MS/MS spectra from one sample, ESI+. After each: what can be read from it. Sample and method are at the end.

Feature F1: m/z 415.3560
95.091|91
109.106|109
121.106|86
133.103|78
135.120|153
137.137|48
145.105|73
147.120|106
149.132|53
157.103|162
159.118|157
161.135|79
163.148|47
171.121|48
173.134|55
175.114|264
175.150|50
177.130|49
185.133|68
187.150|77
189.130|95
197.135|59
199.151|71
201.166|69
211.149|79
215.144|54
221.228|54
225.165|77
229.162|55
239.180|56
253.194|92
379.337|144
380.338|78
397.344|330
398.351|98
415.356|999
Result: Ion formula C28H47O2+; adduct and structure open. This scan alone may not settle the call. Elutes at 8.4 min.

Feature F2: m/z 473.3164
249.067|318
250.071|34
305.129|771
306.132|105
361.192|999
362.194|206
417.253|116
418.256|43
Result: Formula candidates: C31H41N2O2+ 0.14. Elutes at 8.4 min.

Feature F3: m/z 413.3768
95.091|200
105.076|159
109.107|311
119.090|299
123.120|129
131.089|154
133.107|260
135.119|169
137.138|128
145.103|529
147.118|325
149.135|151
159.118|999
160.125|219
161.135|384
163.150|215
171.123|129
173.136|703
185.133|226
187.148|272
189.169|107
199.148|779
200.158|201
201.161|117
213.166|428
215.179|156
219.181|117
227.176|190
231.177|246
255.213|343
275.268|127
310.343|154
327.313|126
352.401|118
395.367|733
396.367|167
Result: Ion formula C29H49O+; adduct and structure open. Much of the strong signal is not assigned to this ion. Elutes at 8.5 min.

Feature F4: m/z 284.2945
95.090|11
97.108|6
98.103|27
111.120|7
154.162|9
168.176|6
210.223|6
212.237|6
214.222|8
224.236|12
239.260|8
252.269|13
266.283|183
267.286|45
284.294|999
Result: Ion formula C18H38NO+; adduct and structure open. This scan alone may not settle the call. Elutes at 8.5 min.

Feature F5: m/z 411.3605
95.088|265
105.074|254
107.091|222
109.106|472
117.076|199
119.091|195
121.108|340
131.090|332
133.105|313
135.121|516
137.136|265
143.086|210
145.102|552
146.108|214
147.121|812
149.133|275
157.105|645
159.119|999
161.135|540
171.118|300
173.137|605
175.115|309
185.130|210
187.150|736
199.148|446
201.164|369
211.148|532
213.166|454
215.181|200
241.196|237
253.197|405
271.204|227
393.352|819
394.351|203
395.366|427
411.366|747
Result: Ion formula C29H47O+; adduct and structure open. This scan alone may not settle the call. Much of the strong signal is not assigned to this ion. Elutes at 8.6 min.

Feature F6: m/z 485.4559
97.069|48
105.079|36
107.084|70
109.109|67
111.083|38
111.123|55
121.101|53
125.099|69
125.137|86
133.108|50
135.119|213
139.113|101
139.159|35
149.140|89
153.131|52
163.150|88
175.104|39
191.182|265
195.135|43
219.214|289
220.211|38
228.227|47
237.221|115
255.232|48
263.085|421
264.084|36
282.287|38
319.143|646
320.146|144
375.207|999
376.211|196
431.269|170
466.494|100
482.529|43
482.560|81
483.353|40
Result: Fragments with one fitting formula: 149.140 C5H17N4O+, 139.113 C9H15O+, 121.101 C9H13+. Elutes at 8.6 min.

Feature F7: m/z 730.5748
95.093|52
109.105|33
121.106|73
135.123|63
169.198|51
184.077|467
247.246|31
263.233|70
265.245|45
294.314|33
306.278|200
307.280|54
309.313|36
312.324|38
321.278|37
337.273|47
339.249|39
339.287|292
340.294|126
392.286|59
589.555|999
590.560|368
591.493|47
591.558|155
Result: Tentative composition C41H81NO7P+. This scan alone may not settle the call. Confidence 0.83. Elutes at 8.6 min.
Peak formulas, by exact mass: 184.077 C12H10NO+; 337.273 C21H37O3+; 589.555 C39H73O3+

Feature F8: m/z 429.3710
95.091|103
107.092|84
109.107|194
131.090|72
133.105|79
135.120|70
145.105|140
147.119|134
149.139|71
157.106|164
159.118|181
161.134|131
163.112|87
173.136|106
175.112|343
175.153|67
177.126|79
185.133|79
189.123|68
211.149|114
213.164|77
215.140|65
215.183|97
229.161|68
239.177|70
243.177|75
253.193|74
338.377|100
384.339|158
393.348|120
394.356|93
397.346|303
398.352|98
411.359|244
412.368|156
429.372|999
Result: Ion C29H49O2+, likely [M+H]+ of C29H48O2; structure open. Elutes at 8.6 min.

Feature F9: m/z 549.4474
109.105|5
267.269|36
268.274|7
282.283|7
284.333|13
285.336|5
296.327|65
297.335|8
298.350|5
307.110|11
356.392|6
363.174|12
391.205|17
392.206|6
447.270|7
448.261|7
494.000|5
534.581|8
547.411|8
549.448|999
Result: Ion formula C32H62NaO5+; adduct and structure open. This ion alone may not settle the call. Elutes at 8.7 min.

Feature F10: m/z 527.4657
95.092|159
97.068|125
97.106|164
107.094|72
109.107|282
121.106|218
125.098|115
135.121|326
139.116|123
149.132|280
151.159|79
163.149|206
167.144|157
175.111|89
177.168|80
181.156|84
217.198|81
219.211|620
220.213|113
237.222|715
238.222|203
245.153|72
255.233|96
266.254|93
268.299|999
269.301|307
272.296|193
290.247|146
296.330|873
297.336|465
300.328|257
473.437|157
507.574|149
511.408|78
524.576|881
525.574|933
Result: Ion C32H63O5+, likely [M+H]+ of C32H62O5; structure open. Much of the strong signal is not assigned to this ion. Elutes at 8.7 min.

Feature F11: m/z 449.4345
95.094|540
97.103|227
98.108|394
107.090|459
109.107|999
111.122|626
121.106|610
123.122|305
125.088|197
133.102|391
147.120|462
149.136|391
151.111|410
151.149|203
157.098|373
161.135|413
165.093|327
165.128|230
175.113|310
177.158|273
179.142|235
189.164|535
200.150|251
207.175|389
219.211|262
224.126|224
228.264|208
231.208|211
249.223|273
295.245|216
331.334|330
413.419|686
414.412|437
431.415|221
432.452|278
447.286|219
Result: Fragments with one fitting formula: 151.149 C11H19+, 133.102 C10H13+. Elutes at 8.8 min.

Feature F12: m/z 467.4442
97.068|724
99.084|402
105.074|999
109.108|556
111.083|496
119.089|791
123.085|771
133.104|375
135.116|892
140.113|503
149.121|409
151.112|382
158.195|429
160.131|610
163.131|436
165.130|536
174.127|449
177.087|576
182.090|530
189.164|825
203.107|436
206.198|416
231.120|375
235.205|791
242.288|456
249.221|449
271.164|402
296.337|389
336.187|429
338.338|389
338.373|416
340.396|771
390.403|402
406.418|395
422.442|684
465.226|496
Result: Tentative composition C30H59O3+. This scan alone may not settle the call. Elutes at 8.8 min.

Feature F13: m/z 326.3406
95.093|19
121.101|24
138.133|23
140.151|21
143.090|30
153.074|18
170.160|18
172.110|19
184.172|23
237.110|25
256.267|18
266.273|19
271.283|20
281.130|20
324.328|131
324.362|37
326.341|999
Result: Tentative composition C21H44NO+. This scan alone may not settle the call. Elutes at 8.8 min.

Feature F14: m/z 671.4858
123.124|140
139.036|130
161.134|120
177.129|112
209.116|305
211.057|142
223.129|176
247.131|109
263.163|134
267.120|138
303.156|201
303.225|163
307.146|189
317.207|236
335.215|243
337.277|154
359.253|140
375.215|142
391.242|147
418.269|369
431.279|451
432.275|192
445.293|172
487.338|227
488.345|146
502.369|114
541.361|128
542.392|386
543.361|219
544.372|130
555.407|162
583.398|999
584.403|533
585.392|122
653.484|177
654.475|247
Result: Tentative composition C39H68NaO7+. This ion alone may not settle the call. Elutes at 8.9 min.

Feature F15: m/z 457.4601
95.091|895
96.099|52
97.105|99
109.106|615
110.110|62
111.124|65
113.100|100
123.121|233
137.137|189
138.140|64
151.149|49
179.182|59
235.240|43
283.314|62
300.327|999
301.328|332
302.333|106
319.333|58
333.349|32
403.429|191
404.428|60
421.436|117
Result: Tentative composition C29H61O3+. This ion alone may not settle the call. Much of the strong signal is not assigned to this ion. Elutes at 8.9 min.

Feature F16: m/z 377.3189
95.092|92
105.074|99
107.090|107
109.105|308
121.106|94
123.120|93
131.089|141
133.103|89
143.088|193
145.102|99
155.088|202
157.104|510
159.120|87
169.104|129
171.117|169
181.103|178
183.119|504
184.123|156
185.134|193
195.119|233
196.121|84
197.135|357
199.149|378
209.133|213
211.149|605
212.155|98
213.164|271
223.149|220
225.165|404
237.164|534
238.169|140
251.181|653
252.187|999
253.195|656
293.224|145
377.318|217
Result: Tentative composition C28H41+. Confidence 0.73. Elutes at 9.0 min.
Peak formulas, by exact mass: 133.103 C10H13+; 145.102 C11H13+; 171.117 C13H15+; 181.103 C14H13+; 183.119 C14H15+; 185.134 C14H17+; 199.149 C15H19+; 209.133 C16H17+; 211.149 C16H19+; 213.164 C16H21+; 223.149 C17H19+; 225.165 C17H21+; 237.164 C18H21+; 251.181 C19H23+; 252.187 C19H24+•; 253.195 C19H25+; 377.318 precursor
Possible structures (probability): CC(C)C(C)C=CC(C)C1CC=C2C3=C(CCC21C)C1(C)CCC(O)CC1=CC3 as [M+H-H2O]+, p=0.08; CC(C)C(C)C=CC(C)C1CCC2C3=CC=C4C=CCCC4(C)C3=CCC21C as [M+H]+, p=0.07; none of these, p=0.85

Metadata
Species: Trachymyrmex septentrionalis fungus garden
MS platform: maXis
Time: day 4
Treatment: Trichoderma sp. JKS1884
Material: fungus garden
Extract: dichloromethane:methanol 2:1
Study: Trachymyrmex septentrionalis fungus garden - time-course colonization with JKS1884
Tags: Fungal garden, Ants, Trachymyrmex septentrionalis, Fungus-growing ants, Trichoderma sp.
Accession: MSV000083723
